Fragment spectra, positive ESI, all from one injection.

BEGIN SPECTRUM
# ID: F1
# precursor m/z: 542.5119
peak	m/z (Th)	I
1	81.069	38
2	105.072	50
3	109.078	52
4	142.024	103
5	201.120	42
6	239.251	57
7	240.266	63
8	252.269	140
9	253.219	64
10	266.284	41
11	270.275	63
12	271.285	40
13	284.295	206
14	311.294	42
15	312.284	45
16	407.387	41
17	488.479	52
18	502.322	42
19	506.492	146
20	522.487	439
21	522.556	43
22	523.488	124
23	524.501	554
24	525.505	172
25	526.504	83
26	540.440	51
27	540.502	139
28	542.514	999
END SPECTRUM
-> Likely formula C33H67NO4 ([M+H]+, ion C33H68NO4+). Retention 544 s.

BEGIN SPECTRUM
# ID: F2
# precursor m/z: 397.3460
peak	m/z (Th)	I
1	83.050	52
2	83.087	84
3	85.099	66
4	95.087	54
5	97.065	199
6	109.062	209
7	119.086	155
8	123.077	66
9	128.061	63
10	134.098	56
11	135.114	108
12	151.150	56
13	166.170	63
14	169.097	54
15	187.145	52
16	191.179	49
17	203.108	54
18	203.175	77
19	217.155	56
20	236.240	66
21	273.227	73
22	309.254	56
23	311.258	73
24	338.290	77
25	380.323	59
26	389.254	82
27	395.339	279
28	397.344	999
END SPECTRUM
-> Best ion formula, uncertain: C28H45O+. Retention 545 s.

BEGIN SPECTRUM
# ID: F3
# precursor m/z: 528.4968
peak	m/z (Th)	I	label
1	101.075	74
2	109.102	80	C8H13+
3	110.899	41
4	114.091	43	C6H12NO+
5	121.102	45	C9H13+
6	144.103	55
7	238.254	163	C16H32N+
8	252.272	66
9	254.246	48	C16H32NO+
10	256.261	310	C16H34NO+
11	257.268	49
12	258.246	48
13	270.275	85
14	272.255	65	C16H34NO2+
15	301.988	49
16	372.063	45
17	447.549	55
18	492.479	159	C32H62NO2+ loss of 2 H2O
19	493.476	89
20	510.490	823	C32H64NO3+ loss of H2O
21	511.496	421
22	512.504	51
23	525.424	143
24	526.296	79
25	526.435	44
26	526.476	62
27	526.518	76
28	528.497	999	precursor
END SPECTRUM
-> Likely formula C32H65NO4 ([M+H]+, ion C32H66NO4+). Likely class: Sphingolipids. (p = 0.94). Retention 546 s.

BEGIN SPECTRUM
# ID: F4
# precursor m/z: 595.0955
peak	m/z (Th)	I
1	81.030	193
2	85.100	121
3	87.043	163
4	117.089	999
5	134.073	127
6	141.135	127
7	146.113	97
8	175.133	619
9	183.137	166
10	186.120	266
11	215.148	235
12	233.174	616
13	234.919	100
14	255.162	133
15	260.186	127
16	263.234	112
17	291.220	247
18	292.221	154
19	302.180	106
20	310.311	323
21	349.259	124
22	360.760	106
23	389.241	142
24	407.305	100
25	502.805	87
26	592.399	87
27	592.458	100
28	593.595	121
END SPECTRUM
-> Small ions: 87.043 C4H7O2+, 85.100 C6H13+. Formula: undetermined. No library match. Retention 546 s.

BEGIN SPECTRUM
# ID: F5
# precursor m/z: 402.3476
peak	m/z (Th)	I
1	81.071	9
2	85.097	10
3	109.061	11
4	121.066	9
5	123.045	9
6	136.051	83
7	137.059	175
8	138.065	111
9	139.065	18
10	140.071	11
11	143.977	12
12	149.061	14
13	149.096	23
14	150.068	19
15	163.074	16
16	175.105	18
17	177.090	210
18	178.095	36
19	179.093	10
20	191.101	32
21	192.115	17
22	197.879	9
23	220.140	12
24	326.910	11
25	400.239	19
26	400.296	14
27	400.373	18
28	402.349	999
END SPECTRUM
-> Small ions: 149.096 C10H13O+, 140.071 C7H10NO2+. Formula: undetermined. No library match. Retention 548 s.

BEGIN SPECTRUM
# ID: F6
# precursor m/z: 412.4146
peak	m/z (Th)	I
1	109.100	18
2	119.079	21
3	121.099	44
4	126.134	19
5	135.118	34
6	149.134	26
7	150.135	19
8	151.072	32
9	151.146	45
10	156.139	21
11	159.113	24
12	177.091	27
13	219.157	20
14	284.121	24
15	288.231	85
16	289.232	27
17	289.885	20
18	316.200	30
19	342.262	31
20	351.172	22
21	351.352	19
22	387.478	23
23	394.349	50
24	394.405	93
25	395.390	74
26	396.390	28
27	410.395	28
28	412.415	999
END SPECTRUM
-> Best ion formula, uncertain: C26H54NO2+. Retention 550 s.

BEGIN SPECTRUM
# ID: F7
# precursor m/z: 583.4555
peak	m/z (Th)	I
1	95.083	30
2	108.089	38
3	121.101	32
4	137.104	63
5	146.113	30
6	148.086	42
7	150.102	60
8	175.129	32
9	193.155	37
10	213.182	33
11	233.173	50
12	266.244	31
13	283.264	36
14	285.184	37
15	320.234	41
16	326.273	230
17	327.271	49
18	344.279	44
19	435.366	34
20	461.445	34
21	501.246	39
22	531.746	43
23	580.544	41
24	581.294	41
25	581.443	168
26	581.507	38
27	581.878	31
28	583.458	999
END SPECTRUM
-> Small ions: 121.101 C9H13+. Formula: undetermined. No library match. Retention 551 s.

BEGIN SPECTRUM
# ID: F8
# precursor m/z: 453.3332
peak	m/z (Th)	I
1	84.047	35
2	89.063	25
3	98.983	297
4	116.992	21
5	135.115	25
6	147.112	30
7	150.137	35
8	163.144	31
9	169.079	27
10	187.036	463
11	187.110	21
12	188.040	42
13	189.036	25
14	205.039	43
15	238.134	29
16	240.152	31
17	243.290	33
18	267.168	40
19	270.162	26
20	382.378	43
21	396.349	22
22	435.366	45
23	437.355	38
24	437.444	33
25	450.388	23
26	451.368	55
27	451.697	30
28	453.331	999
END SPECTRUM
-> Ion formula C30H45O3+; adduct and structure open. This scan alone may not settle the call. Retention 553 s.

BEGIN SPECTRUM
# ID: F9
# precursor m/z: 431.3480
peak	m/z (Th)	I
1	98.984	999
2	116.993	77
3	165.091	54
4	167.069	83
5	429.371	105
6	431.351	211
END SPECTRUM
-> Best ion formula, uncertain: C28H47O3+. This scan alone may not settle the call. Some main peaks are unassigned, so the spectrum may be mixed. Retention 553 s.

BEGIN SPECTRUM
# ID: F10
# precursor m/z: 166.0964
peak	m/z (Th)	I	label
1	84.051	41
2	124.087	543	C6H10N3+ loss of C2H2O
3	125.016	30
4	125.070	45	C6H9N2O+ loss of C2H3N
5	147.045	41
6	148.084	92
7	148.830	34
8	150.063	50
9	154.942	33
10	166.096	999	precursor
END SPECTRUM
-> Best ion formula, uncertain: C8H12N3O+. This scan alone may not settle the call. (p = 0.71). Retention 553 s.
Possible structures for C8H11N3O [M+H]+ (probability): CC(=O)Nc1cnc(C)nc1C (in silico) (0.05); N-(2,5-dimethylpyrimidin-4-yl)acetamide, CC(=O)Nc1nc(C)ncc1C (in silico) (0.04); N-(4,6-dimethylpyrimidin-2-yl)acetamide, CC(=O)Nc1nc(C)cc(C)n1 (0.04); 1-(4,6-dimethyl-1,3,5-triazin-2-yl)propan-2-one, CC(=O)Cc1nc(C)nc(C)n1 (0.04); other (0.83)

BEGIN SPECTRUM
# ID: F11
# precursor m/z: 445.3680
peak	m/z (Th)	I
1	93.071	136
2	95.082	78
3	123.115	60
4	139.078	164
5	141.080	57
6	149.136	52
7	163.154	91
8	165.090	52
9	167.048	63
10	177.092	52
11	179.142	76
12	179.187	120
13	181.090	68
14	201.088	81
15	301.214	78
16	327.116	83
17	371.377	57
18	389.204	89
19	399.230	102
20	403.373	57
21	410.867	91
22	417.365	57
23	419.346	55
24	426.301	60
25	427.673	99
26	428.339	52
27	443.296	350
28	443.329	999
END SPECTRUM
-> Best ion formula, uncertain: C29H49O3+. This scan alone may not settle the call. Some main peaks are unassigned, so the spectrum may be mixed. Retention 554 s.

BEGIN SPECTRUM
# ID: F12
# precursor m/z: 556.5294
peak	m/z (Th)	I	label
1	83.084	31	C6H11+
2	97.101	32	C7H13+
3	124.087	250
4	240.268	33	C16H34N+
5	252.267	134	C17H34N+
6	266.291	28
7	268.265	56
8	270.279	252	C17H36NO+
9	271.279	24
10	284.297	41
11	288.292	29
12	312.288	31	C19H38NO2+
13	496.479	21
14	520.505	179	C34H66NO2+ loss of 2 H2O
15	521.515	42
16	536.506	46
17	537.509	24
18	538.519	518	C34H68NO3+ loss of H2O
19	539.522	203
20	540.525	55
21	554.472	24
22	554.518	72
23	556.531	999	precursor
END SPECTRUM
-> Likely formula C34H69NO4 ([M+H]+, ion C34H70NO4+). Likely class: Sphingolipids. (p = 0.91). Retention 555 s.

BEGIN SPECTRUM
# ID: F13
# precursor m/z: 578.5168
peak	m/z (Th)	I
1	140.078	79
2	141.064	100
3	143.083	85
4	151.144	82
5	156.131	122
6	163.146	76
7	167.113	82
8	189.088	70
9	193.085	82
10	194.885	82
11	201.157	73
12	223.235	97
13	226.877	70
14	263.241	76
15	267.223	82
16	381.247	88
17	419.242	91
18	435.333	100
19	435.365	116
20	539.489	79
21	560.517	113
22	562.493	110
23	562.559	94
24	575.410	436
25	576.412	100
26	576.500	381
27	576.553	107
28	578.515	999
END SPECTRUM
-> Best ion formula, uncertain: C36H68NO4+. This scan alone may not settle the call. Retention 556 s.

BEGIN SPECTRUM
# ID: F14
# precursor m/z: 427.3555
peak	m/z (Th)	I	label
1	95.083	63
2	99.074	60
3	137.095	60	C9H13O+
4	149.096	112	C10H13O+
5	150.099	60
6	163.107	54
7	165.090	999	C10H13O2+
8	166.095	80
9	167.069	131
10	171.117	54	C13H15+
11	175.115	54
12	177.091	158	C11H13O2+
13	177.128	74	C12H17O+
14	179.113	63
15	189.093	77
16	203.107	137	C13H15O2+
17	205.123	72	C13H17O2+
18	205.156	60
19	219.138	161	C14H19O2+
20	232.147	84
21	233.157	58
22	329.686	61
23	345.282	147
24	346.281	87
25	371.301	52
26	425.340	69
27	425.387	236
28	427.359	300	precursor
END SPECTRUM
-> Likely formula C29H46O2 ([M+H]+, ion C29H47O2+). (p = 0.82). Retention 557 s.
Possible structures for C29H46O2 [M+H]+ (probability): CC(C)=CCCC(C)=CCCC(C)CCCC1(C)CCc2c(C)c(O)c(C)c(C)c2O1 (0.18); CC(C)=CCCC(C)CCCC(C)=CCCC1(C)CCc2c(C)c(O)c(C)c(C)c2O1 (in silico) (0.03); other (0.79)

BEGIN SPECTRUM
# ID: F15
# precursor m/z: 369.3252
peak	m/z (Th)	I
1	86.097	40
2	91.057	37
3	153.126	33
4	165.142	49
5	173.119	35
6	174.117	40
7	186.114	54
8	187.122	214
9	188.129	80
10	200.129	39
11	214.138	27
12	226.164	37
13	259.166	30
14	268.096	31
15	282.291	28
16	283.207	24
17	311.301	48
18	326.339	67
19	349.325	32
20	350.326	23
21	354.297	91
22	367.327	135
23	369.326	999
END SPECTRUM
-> Best ion formula, uncertain: C25H41N2+. Retention 561 s.

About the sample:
Sample origin: Homo sapiens
Mass spectrometer: maXis impact HD
Method: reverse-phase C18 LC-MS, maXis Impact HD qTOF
Extract: 90% ethanol-water
Material: stool (fecal swab)
Title: American Gut Phase 1 - Metabolomics
